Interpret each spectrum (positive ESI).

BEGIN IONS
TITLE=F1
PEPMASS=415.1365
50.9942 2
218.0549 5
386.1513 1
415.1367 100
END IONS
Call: Tentative composition C20H24NaO8+. (p = 0.81).
Peaks: m/z 218.0549 C10H11NaO4+• | m/z 415.1367 C20H24NaO8+ (precursor)

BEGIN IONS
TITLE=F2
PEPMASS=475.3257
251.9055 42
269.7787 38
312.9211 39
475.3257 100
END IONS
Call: Composition C24H44N4NaO4+; not identified further. Another ion of the same compound would help confirm this. Some main peaks are unassigned, so the spectrum may be mixed.

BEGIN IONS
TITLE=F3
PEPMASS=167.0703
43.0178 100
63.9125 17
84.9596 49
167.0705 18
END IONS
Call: C9H11O3+; most likely C9H10O3 as [M+H]+. No structure assigned. (p = 0.77).
Peaks: m/z 43.0178 C2H3O+ loss of C7H8O2 | m/z 167.0705 C9H11O3+ (precursor)

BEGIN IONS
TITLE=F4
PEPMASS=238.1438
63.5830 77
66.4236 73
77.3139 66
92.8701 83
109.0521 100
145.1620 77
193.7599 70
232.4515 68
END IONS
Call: Tentative composition C13H20NO3+. Some main peaks are unassigned, so the spectrum may be mixed.

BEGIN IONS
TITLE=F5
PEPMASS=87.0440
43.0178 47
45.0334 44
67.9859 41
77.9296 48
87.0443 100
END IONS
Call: C4H7O2+; most likely C4H6O2 as [M+H]+. No structure assigned. (p = 0.77).
Chance of each structure for C4H6O2 [M+H]+: Crotonic acid, CC=CC(=O)O, p=0.10 | none of these, p=0.90
Peaks: m/z 43.0178 C2H3O+ loss of C2H4O | m/z 45.0334 C2H5O+ loss of C2H2O | m/z 87.0443 C4H7O2+ (precursor)

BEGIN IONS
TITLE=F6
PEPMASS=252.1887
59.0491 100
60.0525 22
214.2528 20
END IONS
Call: C12H27O5+; most likely C12H26O5 as [M+H]+. No structure assigned. Class: Organooxygen compounds. The selected precursor is its M+1 isotope peak. (p = 0.92).

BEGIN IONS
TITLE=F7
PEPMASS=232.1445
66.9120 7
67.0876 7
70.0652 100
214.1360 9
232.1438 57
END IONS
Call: C13H18N3O+; most likely C13H17N3O as [M+H]+. No structure assigned. (p = 0.84).
Peaks: m/z 70.0652 C4H8N+ loss of C9H10N2O | m/z 232.1438 C13H18N3O+ (precursor)

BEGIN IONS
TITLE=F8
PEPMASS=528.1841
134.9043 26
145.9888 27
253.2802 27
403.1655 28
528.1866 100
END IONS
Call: Composition C25H31NNaO10+; not identified further. Another ion of the same compound would help confirm this.

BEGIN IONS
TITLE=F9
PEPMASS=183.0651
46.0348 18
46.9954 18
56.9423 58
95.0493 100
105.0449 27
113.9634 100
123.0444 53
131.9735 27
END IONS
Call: C9H11O4+; most likely C9H10O4 as [M+H]+. No structure assigned. Some main peaks are unassigned, so the spectrum may be mixed.

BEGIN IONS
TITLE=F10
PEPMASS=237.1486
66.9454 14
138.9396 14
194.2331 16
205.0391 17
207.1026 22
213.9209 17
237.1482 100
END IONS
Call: C14H21O3+; most likely C14H20O3 as [M+H]+. No structure assigned.

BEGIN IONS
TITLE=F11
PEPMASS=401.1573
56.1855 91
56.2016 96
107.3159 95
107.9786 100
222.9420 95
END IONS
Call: Tentative composition C20H26NaO7+. This scan alone may not settle the call. Some main peaks are unassigned, so the spectrum may be mixed.

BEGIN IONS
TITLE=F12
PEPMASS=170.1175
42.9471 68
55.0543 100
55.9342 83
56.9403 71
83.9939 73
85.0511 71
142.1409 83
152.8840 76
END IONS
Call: Tentative composition C9H16NO2+. Some main peaks are unassigned, so the spectrum may be mixed.

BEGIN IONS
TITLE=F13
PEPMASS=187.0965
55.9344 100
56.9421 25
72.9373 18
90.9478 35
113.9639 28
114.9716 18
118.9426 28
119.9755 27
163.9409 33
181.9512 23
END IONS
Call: Tentative composition C9H15O4+. The call may need more than this one scan. Some main peaks are unassigned, so the spectrum may be mixed.

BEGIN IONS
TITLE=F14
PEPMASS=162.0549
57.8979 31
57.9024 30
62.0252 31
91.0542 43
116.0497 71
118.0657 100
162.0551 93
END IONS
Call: [M+H]+ of C9H7NO2; best candidate, uncertain: Indole-3-carboxylic acid, O=C(O)c1c[nH]c2ccccc12. Class: Indoles and derivatives. (p = 0.54).
Chance of each structure for C9H7NO2 [M+H]+: Indole-3-carboxylic acid, O=C(O)c1c[nH]c2ccccc12, p=0.54 | Indole-2-carboxylic acid, O=C(O)c1cc2ccccc2[nH]1, p=0.03 | none of these, p=0.43
Peaks: m/z 91.0542 C7H7+ loss of C2HNO2 | m/z 116.0497 C8H6N+ loss of CH2O2 | m/z 118.0657 C8H8N+ loss of CO2 | m/z 162.0551 C9H8NO2+ (precursor)

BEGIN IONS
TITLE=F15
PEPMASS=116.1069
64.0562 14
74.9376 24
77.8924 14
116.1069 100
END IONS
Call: Composition C6H14NO+; not identified further.

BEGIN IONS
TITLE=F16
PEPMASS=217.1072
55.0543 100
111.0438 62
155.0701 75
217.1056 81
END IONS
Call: Tentative composition C10H17O5+. The call may need more than this one scan. (p = 0.71).
Chance of each structure: Lactone G (AA-DEG), O=C1CCCCC(=O)OCCOCCO1 as [M+H]+, p=0.27 | bis(2-hydroxyethyl) hexanedioate, O=C(CCCCC(=O)OCCO)OCCO as [M+H-H2O]+, p=0.11 | none of these, p=0.62
Peaks: m/z 55.0543 C4H7+ loss of C6H10O5 | m/z 111.0438 C6H7O2+ loss of C4H10O3 | m/z 155.0701 C8H11O3+ loss of C2H6O2 | m/z 217.1056 C10H17O5+ (precursor)

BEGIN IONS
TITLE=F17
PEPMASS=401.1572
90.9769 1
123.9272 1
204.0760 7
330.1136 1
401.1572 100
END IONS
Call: C20H26NaO7+; most likely C20H26O7 as [M+Na]+. No structure assigned. (p = 0.71).
Peaks: m/z 204.0760 C10H13NaO3+• | m/z 401.1572 C20H26NaO7+ (precursor)

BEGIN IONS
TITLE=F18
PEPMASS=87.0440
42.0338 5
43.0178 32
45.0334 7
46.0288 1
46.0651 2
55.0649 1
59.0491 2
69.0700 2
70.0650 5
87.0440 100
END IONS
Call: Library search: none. No confident formula. Losses from the precursor: C2H2O to 45.0334. Small ions: 59.0491 C3H7O+, 45.0334 C2H5O+, 43.0178 C2H3O+, 42.0338 C2H4N+.

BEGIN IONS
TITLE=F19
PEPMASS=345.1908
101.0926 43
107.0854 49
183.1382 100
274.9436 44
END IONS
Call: Tentative composition C17H29O7+. (p = 0.68).
Peaks: m/z 107.0854 C8H11+ | m/z 183.1382 C11H19O2+ loss of C6H10O5

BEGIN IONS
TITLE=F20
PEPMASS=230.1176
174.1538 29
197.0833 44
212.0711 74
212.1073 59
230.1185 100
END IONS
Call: C14H16NO2+; most likely C14H15NO2 as [M+H]+. No structure assigned. (p = 0.78).
Peaks: m/z 197.0833 C13H11NO+• | m/z 212.1073 C14H14NO+ loss of H2O | m/z 230.1185 C14H16NO2+ (precursor)

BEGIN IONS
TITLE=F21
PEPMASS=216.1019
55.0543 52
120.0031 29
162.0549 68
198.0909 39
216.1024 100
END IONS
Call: C13H14NO2+; most likely C13H13NO2 as [M+H]+. No structure assigned. (p = 0.90).
Peaks: m/z 55.0543 C4H7+ loss of C9H7NO2 | m/z 162.0549 C9H8NO2+ loss of C4H6 | m/z 198.0909 C13H12NO+ loss of H2O | m/z 216.1024 C13H14NO2+ (precursor)

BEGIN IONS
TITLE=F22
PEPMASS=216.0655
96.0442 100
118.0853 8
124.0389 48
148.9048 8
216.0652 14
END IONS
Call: C12H10NO3+; most likely C12H9NO3 as [M+H]+. No structure assigned. (p = 0.89).
Chance of each structure for C12H9NO3 [M+H]+: 3-(1,3-benzodioxol-2-yl)-1-oxidopyridin-1-ium, [O-][n+]1cccc(C2Oc3ccccc3O2)c1, p=0.24 | none of these, p=0.76
Peaks: m/z 96.0442 C5H6NO+ loss of C7H4O2 | m/z 124.0389 C6H6NO2+ loss of C6H4O | m/z 216.0652 C12H10NO3+ (precursor)

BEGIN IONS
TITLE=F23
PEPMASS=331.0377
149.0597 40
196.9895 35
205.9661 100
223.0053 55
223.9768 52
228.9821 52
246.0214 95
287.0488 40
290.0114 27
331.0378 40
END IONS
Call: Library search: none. No confident formula. Losses from the precursor: CO2 to 287.0488.

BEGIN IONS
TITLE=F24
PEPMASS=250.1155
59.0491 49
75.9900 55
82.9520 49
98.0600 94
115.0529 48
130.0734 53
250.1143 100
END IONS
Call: Composition C14H17O4+; not identified further. The selected precursor is its M+1 isotope peak.

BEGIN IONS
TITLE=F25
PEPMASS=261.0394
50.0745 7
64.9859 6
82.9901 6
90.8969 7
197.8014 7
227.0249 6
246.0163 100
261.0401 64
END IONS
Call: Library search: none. Ranked ion formulas (unconfirmed): C13H9O6+, score 0.74. The first would be C13H8O6 as [M+H]+.

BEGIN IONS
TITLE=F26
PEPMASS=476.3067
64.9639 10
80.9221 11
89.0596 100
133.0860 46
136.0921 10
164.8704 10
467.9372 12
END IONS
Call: [M+NH4]+ of C20H42O11, probably decaethylene glycol, OCCOCCOCCOCCOCCOCCOCCOCCOCCOCCO. Class: Organooxygen compounds. (p = 0.80).
Chance of each structure for C20H42O11 [M+NH4]+: decaethylene glycol, OCCOCCOCCOCCOCCOCCOCCOCCOCCOCCO, p=0.80 | none of these, p=0.20
Peaks: m/z 89.0596 C4H9O2+ from *CCOCCO | m/z 133.0860 C6H13O3+ from *CCOCCOCCO

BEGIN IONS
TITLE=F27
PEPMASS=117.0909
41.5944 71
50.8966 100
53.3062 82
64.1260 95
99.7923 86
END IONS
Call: Composition C6H13O2+; not identified further. May be an in-source fragment. Some main peaks are unassigned, so the spectrum may be mixed.

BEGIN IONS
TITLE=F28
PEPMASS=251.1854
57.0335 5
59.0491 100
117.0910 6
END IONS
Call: [M+H]+ of C12H26O5; best candidate, uncertain: Tetrapropylene glycol, CC(O)COC(C)COC(C)COC(C)CO. Class: Organooxygen compounds. (p = 0.53).
Chance of each structure for C12H26O5 [M+H]+: Tetrapropylene glycol, CC(O)COC(C)COC(C)COC(C)CO, p=0.53 | CC(O)COCC(C)OC(C)COCC(C)O, p=0.07 | 1-[2-[2-(2-hydroxypropoxy)propoxy]propoxy]propan-2-ol, CC(O)COCC(C)OCC(C)OCC(C)O, p=0.06 | 3-[3-[3-(3-hydroxypropoxy)propoxy]propoxy]propan-1-ol, OCCCOCCCOCCCOCCCO, p=0.04 | none of these, p=0.30
Peaks: m/z 57.0335 C3H5O+ loss of C9H22O4 | m/z 59.0491 C3H7O+ loss of C9H20O4 | m/z 117.0910 C6H13O2+ loss of C6H14O3

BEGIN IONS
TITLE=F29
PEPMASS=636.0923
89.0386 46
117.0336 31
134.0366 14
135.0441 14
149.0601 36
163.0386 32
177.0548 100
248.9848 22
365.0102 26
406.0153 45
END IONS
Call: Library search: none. No confident formula. Small ions: 89.0386 C7H5+.

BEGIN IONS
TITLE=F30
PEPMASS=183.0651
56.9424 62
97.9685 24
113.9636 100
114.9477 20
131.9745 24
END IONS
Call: Tentative composition C9H11O4+. Some main peaks are unassigned, so the spectrum may be mixed.
